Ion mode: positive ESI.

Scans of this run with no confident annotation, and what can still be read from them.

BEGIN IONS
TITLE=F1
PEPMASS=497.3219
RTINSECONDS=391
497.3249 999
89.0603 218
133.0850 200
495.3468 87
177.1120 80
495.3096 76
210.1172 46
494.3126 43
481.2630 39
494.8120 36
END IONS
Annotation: No annotation.

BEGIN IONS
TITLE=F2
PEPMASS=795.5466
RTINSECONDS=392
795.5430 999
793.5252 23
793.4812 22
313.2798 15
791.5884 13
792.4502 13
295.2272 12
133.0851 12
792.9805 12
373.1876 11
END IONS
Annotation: Ion formula probably C39H80NaO14+. This ion alone may not settle the call.

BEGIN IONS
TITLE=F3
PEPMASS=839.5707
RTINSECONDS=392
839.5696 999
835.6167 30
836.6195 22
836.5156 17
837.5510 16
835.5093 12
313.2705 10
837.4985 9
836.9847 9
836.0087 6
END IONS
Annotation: Ion formula probably C41H84NaO15+. This ion alone may not settle the call.

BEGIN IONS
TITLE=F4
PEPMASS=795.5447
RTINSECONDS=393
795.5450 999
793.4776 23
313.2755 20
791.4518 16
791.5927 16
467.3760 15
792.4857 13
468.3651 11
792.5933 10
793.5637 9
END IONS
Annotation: Ion formula probably C39H80NaO14+. This ion alone may not settle the call.

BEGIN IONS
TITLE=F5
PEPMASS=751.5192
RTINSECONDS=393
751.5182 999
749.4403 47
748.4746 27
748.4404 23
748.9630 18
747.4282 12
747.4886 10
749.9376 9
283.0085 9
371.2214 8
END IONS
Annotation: Ion formula probably C37H76NaO13+. This ion alone may not settle the call.

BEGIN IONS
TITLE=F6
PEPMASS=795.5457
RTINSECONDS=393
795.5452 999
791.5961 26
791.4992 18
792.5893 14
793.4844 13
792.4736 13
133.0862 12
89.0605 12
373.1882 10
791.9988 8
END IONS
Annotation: Ion formula probably C39H80NaO14+. This ion alone may not settle the call.

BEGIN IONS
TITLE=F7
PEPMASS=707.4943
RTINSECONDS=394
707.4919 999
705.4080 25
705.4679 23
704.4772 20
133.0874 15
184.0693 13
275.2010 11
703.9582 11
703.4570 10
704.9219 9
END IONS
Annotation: Ion formula probably C35H72NaO12+. This ion alone may not settle the call.

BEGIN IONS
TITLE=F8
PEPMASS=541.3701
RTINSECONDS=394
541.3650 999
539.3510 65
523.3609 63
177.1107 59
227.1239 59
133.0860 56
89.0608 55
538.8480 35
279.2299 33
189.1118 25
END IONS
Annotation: Fragments with one fitting formula: 133.0860 C6H13O3+. Possible markers: 133.0860 (polyethylene glycol unit).

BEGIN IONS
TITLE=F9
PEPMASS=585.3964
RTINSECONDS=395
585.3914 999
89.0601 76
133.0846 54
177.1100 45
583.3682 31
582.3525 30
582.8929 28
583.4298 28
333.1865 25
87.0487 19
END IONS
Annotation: Ion formula probably C30H58NaO9+. This spectrum alone may not be enough to confirm it.

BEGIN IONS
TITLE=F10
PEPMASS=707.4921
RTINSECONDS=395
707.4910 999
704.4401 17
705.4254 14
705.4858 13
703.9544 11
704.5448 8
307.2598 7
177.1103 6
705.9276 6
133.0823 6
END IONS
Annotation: Ion formula probably C35H72NaO12+. This ion alone may not settle the call.

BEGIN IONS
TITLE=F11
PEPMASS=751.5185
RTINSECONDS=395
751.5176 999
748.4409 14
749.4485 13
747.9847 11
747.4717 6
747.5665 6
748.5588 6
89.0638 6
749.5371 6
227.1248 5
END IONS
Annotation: Ion formula probably C37H76NaO13+. This ion alone may not settle the call.

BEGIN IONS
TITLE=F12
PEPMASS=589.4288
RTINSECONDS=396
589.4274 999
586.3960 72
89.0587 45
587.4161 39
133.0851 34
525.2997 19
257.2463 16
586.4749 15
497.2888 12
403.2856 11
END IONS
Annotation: Ion formula probably C30H62NaO9+. This scan alone may not settle the call.

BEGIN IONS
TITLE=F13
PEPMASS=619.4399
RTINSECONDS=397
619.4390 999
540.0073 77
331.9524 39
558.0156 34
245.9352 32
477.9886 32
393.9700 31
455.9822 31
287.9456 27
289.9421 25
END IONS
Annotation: Composition C31H64NaO10+; not identified further. This ion alone may not settle the call.

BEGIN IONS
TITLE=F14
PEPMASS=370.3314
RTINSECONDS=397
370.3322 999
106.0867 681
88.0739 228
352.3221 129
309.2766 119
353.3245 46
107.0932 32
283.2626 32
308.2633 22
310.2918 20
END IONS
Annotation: Composition C22H44NO3+; not identified further. This scan alone may not settle the call. Estimated probability 0.94.
Peaks: 370.3322 C22H44NO3+ precursor; 309.2766 C20H37O2+; 283.2626 C18H35O2+; 106.0867 C4H12NO2+

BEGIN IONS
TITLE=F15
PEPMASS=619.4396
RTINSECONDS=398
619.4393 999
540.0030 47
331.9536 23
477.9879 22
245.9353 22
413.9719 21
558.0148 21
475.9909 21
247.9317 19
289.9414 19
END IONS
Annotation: Composition C31H64NaO10+; not identified further. This ion alone may not settle the call.

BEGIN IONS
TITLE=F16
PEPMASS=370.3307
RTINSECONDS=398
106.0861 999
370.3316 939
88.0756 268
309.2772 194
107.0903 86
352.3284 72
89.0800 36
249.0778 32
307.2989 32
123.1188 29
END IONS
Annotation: Composition C22H44NO3+; not identified further. This scan alone may not settle the call. Estimated probability 0.97.
Peaks: 370.3316 C22H44NO3+ precursor; 309.2772 C20H37O2+; 106.0861 C4H12NO2+; 88.0756 C4H10NO+

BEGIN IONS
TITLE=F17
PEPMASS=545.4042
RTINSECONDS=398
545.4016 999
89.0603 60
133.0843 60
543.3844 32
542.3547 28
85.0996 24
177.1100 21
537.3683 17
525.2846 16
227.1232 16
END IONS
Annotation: Ion formula probably C30H57O8+. This scan alone may not settle the call.

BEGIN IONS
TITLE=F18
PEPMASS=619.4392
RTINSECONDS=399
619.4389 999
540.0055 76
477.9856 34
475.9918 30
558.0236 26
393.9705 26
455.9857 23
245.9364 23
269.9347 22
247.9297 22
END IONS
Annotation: Composition C31H64NaO10+; not identified further. This ion alone may not settle the call.

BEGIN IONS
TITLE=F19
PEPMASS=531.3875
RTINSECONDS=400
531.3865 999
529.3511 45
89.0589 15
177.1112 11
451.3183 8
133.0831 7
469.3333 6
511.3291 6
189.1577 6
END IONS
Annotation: Composition C27H56NaO8+; not identified further. This ion alone may not settle the call.

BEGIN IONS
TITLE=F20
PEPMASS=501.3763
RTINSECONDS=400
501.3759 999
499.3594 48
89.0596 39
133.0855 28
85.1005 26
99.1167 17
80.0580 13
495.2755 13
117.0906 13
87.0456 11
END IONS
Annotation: Ion formula probably C26H54NaO7+. This scan alone may not settle the call.

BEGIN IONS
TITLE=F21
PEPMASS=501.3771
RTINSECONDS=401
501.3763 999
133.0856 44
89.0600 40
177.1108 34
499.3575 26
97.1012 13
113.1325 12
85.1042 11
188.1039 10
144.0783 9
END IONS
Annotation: Ion formula probably C26H54NaO7+. This scan alone may not settle the call.

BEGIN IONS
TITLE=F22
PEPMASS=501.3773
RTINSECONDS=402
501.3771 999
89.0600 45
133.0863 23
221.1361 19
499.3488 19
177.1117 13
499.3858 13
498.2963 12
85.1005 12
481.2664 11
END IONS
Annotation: Fragments with one fitting formula: 89.0600 C4H9O2+, 85.1005 C6H13+. Possible markers: 89.0600 (polyethylene glycol unit).

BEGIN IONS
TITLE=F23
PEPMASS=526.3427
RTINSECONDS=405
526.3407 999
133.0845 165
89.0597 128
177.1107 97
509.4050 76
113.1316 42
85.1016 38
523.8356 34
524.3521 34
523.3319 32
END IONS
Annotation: Fragments with one fitting formula: 113.1316 C8H17+, 89.0597 C4H9O2+. Possible markers: 89.0597 (polyethylene glycol unit).

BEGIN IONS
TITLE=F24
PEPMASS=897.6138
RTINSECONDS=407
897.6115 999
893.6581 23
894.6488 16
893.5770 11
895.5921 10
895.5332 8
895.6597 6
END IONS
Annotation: Ion formula probably C44H90NaO16+. This ion alone may not settle the call.

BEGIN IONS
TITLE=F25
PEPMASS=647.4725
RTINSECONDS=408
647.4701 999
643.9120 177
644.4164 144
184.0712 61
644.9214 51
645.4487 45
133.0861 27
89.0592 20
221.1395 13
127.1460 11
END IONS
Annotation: Fragments with one fitting formula: 133.0861 C6H13O3+, 89.0592 C4H9O2+. Possible markers: 133.0861 (polyethylene glycol unit).

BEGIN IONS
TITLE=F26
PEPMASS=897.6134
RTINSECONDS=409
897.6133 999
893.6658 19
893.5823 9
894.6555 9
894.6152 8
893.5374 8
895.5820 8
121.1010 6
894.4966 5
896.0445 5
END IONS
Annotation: Ion formula probably C44H90NaO16+. This ion alone may not settle the call.

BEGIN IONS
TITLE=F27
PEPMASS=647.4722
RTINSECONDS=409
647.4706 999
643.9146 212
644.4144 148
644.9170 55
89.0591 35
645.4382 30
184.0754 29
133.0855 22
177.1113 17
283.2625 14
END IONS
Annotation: Fragments with one fitting formula: 133.0855 C6H13O3+, 89.0591 C4H9O2+. Possible markers: 89.0591 (polyethylene glycol unit).

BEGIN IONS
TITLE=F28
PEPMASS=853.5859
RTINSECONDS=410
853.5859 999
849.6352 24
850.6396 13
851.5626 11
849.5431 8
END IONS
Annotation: Ion formula probably C42H86NaO15+. This ion alone may not settle the call.

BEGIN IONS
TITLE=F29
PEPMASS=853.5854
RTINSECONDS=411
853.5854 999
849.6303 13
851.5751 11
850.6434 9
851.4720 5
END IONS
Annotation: Ion formula probably C42H86NaO15+. This ion alone may not settle the call.

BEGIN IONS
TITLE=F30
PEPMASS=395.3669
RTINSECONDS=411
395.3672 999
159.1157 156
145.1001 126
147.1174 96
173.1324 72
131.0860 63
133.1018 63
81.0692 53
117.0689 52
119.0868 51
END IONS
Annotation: Composition C29H47+; not identified further. This scan alone may not settle the call.

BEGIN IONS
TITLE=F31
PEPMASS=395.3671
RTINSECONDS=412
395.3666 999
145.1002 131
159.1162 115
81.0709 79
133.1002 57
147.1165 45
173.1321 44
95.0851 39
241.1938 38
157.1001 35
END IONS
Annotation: Ion formula probably C29H47+. Likely class: Steroids and steroid derivatives. Estimated probability 0.88.
Peaks: 395.3666 C29H47+ precursor; 241.1938 C18H25+; 173.1321 C13H17+; 159.1162 C12H15+; 157.1001 C12H13+; 147.1165 C11H15+; 145.1002 C11H13+; 133.1002 C10H13+; 95.0851 C7H11+
Structure candidates, most likely first: Ikshusterol, CCC(CCC(C)C1CCC2C3C(O)C=C4CC(O)CCC4(C)C3CCC12C)C(C)C as [M+H-2H2O]+: 0.19; Stigmast-4-ene-3,6-diol, CCC(CCC(C)C1CCC2C3CC(O)C4=CC(O)CCC4(C)C3CCC12C)C(C)C as [M+H-2H2O]+: 0.04; CCC(CCC(C)C1CCC2C3C=CC4=CC=CCC4(C)C3CCC12C)C(C)C as [M+H]+: 0.04; something else: 0.73

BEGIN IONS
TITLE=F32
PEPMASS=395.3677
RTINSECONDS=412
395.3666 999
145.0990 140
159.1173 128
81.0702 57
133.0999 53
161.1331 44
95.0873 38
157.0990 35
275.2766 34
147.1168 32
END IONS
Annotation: Ion formula probably C29H47+.

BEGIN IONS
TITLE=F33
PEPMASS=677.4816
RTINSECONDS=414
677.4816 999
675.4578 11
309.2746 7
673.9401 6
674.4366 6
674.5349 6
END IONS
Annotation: Ion formula probably C34H70NaO11+. This ion alone may not settle the call.

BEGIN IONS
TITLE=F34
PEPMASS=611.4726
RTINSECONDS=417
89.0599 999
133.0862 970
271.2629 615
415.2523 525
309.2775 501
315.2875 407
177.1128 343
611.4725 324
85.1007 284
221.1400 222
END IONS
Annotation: Likely formula C32H66O10 ([M+H]+, ion C32H67O10+). Estimated probability 0.85.
Peaks: 611.4725 C32H67O10+ precursor; 415.2523 C18H39O10+; 315.2875 C19H39O3+; 309.2775 C20H37O2+; 271.2629 C17H35O2+; 133.0862 C6H13O3+; 89.0599 C4H9O2+; 85.1007 C6H13+
Structure candidates for C32H66O10 [M+H]+, most likely first: CCCCCCCCCCCCCCOCCOCCOCCOCCOCCOCCOCCOCCOCCO: 0.21; something else: 0.79
